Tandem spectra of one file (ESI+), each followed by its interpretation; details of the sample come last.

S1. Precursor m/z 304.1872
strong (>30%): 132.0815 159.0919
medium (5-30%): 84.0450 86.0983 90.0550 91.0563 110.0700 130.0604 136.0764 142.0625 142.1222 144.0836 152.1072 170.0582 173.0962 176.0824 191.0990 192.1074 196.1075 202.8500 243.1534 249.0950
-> Low-mass fragments fit 132.0815 C9H10N+, 90.0550 C3H8NO2+, 84.0450 C4H6NO+. Formula candidates: C13H26N3O5+ 0.16. tR 87 s.

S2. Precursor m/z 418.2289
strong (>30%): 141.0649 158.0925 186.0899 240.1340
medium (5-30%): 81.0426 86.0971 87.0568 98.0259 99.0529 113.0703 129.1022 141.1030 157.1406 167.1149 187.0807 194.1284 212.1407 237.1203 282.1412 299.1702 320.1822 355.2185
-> Low-mass fragments fit 87.0568 C3H7N2O+, 86.0971 C5H12N+. tR 88 s.

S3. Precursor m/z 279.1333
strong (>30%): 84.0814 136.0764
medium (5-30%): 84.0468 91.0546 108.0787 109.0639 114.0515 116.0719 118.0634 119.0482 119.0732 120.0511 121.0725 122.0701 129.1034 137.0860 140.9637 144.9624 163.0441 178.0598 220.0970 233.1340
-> Low-mass fragments fit 116.0719 C5H10NO2+, 91.0546 C7H7+, 84.0814 C5H10N+. Formula candidates: C14H19N2O4+ 0.47. tR 97 s.

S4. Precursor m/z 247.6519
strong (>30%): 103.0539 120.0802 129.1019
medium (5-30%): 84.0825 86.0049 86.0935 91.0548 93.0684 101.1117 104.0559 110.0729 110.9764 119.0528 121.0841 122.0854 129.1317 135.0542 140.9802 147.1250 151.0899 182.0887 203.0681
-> Unassigned. tR 98 s.

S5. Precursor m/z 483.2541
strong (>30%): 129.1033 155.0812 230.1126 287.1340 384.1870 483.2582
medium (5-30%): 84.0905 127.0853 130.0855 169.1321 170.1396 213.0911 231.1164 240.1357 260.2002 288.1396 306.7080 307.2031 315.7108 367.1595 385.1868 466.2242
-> No annotation. tR 106 s.

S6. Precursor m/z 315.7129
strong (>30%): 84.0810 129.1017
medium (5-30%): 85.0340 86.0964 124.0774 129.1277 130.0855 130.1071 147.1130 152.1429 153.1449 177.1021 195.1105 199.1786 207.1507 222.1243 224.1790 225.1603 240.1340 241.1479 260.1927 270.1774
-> Low-mass fragments fit 86.0964 C5H12N+, 84.0810 C5H10N+. tR 107 s.

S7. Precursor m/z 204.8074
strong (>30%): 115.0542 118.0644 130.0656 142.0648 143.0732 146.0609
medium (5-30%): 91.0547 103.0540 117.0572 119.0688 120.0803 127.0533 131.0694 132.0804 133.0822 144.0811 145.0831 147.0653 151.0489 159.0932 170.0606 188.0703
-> Unassigned. tR 107 s.

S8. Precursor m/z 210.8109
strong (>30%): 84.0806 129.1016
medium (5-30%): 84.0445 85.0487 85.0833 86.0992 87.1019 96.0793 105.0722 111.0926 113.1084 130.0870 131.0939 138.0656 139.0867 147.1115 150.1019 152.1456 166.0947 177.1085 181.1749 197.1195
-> No annotation. tR 108 s.

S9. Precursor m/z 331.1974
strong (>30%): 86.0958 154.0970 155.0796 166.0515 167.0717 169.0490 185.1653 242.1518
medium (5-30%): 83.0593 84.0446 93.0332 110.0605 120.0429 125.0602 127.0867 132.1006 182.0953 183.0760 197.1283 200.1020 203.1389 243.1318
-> Low-mass fragments fit 86.0958 C5H12N+, 84.0446 C4H6NO+. tR 108 s.

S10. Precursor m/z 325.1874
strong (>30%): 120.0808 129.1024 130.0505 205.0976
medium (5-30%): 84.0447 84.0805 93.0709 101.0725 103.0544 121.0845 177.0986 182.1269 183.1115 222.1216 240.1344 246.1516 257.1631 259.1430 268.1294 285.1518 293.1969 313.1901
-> Low-mass fragments fit 103.0544 C8H7+, 93.0709 C7H9+, 84.0805 C5H10N+, 84.0447 C4H6NO+. Formula candidates: C15H25N4O4+ 0.08. tR 115 s.

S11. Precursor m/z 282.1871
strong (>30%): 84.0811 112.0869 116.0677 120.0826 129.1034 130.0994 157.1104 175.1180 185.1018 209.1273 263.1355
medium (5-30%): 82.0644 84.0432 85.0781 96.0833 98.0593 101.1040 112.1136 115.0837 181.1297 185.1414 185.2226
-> Low-mass fragments fit 112.1136 C7H14N+, 84.0811 C5H10N+. tR 116 s.

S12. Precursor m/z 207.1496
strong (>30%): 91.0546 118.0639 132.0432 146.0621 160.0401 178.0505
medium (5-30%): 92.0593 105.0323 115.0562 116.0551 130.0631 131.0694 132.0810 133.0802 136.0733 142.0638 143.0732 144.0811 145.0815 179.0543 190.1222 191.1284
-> Ion C12H19N2O+, likely [M+H]+ of C12H18N2O; structure open. Some main peaks are unassigned, so the spectrum may be mixed. tR 118 s.

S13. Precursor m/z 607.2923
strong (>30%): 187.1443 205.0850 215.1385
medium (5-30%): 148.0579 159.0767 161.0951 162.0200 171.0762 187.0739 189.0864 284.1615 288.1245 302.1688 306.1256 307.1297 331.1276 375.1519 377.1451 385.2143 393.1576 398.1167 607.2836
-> No annotation. tR 121 s.

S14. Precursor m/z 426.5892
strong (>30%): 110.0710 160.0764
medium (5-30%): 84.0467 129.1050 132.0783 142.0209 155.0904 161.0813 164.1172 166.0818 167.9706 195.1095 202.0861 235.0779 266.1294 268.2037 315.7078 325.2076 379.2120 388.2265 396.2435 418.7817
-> No confident match or formula. tR 124 s.

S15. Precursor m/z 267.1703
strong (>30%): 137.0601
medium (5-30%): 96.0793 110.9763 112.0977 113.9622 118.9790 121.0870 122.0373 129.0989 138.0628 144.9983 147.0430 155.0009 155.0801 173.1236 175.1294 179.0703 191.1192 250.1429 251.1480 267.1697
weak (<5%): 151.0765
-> Ion C14H23N2O3+, likely [M+H]+ of C14H22N2O3; structure open. Likely class: Phenols. (p = 0.73). tR 125 s.
Fragment ions: 121.0870 C5H13O3+; 137.0601 C8H9O2+; 151.0765 C9H11O2+; 179.0703 C10H11O3+ (C4H12N2 lost); 191.1192 C11H15N2O+ (C3H8O2 lost); 250.1429 C14H20NO3+ (NH3 lost); 267.1697 C14H23N2O3+ (precursor)
Candidates for C14H22N2O3 [M+H]+, with the chance of each: COc1cc(CCC(=O)NCCCCN)ccc1O: 0.14; not listed: 0.86

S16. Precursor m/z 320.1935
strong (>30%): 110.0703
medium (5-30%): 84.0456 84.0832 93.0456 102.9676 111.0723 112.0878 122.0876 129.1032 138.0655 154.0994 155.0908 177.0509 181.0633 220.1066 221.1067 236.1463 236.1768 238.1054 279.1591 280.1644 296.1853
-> Low-mass fragments fit 84.0456 C4H6NO+. tR 128 s.

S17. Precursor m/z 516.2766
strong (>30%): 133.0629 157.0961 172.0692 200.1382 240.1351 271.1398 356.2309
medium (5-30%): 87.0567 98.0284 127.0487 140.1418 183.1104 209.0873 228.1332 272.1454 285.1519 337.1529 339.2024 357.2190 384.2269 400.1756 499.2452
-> Low-mass fragments fit 87.0567 C3H7N2O+. tR 129 s.

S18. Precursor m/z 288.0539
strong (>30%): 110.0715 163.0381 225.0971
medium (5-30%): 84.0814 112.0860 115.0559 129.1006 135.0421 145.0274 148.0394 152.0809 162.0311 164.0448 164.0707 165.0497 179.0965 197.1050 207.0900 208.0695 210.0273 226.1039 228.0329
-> Precursor loses C2H4O2 to 228.0329. Low-mass fragments fit 84.0814 C5H10N+. tR 130 s.

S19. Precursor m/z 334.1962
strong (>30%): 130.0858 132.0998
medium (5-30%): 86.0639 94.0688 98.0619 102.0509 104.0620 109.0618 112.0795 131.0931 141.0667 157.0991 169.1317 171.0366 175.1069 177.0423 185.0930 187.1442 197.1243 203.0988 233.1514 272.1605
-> Tentative composition C14H28N3O6+. The call may need more than this one scan. (p = 0.73). tR 133 s.
Fragment ions: 109.0618 C2H9N2O3+; 130.0858 C6H12NO2+; 141.0667 C6H9N2O2+; 175.1069 C7H15N2O3+; 185.0930 C8H13N2O3+; 187.1442 C9H19N2O2+; 233.1514 C10H21N2O4+; 272.1605 C12H22N3O4+ (C2H6O2 lost)

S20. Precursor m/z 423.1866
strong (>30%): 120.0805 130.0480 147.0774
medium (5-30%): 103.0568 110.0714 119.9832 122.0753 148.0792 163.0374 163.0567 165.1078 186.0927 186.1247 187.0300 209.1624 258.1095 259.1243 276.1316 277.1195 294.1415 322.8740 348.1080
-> Ion C19H27N4O7+, likely [M+H]+ of C19H26N4O7; structure open. (p = 0.78). tR 134 s.
Fragment ions: 110.0714 C5H8N3+; 147.0774 C5H11N2O3+; 186.0927 C12H12NO+; 186.1247 C8H16N3O2+; 209.1624 C7H21N4O3+; 258.1095 C10H16N3O5+; 277.1195 C14H17N2O4+; 348.1080 C17H18NO7+ (C2H9N3 lost)
Candidates for C19H26N4O7 [M+H]+, with the chance of each: Phe-Glu-Gln, NC(=O)CCC(NC(=O)C(CCC(=O)O)NC(=O)C(N)Cc1ccccc1)C(=O)O: 0.21; Glu-Phe-Gln, NC(=O)CCC(NC(=O)C(Cc1ccccc1)NC(=O)C(N)CCC(=O)O)C(=O)O: 0.05; NC(=O)CCC(NC(=O)C(Cc1ccccc1)NC(=O)CCC(N)C(=O)O)C(=O)O (in silico): 0.04; Phe-Gln-Glu, NC(=O)CCC(NC(=O)C(N)Cc1ccccc1)C(=O)NC(CCC(=O)O)C(=O)O: 0.04; not listed: 0.66

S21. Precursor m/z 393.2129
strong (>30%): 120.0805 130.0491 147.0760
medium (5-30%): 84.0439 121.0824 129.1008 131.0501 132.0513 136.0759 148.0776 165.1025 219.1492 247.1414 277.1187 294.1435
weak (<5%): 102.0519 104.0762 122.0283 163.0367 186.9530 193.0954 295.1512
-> Tentatively Val-Phe-Gln, CC(C)C(N)C(=O)NC(Cc1ccccc1)C(=O)NC(CCC(N)=O)C(=O)O or a related isomer (C19H28N4O5, [M+H]+). (p = 0.52). tR 134 s.
Fragment ions: 84.0439 C4H6NO+; 130.0491 C5H8NO3+; 136.0759 C8H10NO+; 147.0760 C5H11N2O3+; 165.1025 C9H13N2O+; 219.1492 C13H19N2O+; 247.1414 C9H19N4O4+; 277.1187 C14H17N2O4+; 294.1435 C14H20N3O4+ (C5H9NO lost)
Candidates for C19H28N4O5 [M+H]+, with the chance of each: Val-Phe-Gln, CC(C)C(N)C(=O)NC(Cc1ccccc1)C(=O)NC(CCC(N)=O)C(=O)O: 0.38; Phe-Val-Gln, CC(C)C(NC(=O)C(N)Cc1ccccc1)C(=O)NC(CCC(N)=O)C(=O)O: 0.10; not listed: 0.52

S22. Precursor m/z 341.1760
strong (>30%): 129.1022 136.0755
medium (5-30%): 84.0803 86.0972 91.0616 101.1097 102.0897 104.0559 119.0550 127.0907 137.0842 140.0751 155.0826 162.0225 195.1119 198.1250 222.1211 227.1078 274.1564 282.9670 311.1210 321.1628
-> Low-mass fragments fit 86.0972 C5H12N+, 84.0803 C5H10N+. tR 139 s.

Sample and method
Organism: Solanum tuberosum
Acquired on: maXis Impact
Study design: Metabolites of potato tubers were profiled by C18 LC-MS/MS in positive mode. Six potato types with white, red or purple flesh were compared after six processing methods (raw, baked, fried, chipped, microwaved, steamed), with three replicates each.
Run details: method: C18 reversed-phase, positive polarity, maXis Impact; strain: Atlantic; treatment: Baked; flesh color: White; material: potato tuber
Dataset: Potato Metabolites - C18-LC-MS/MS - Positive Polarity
Keywords: Potato metabolites
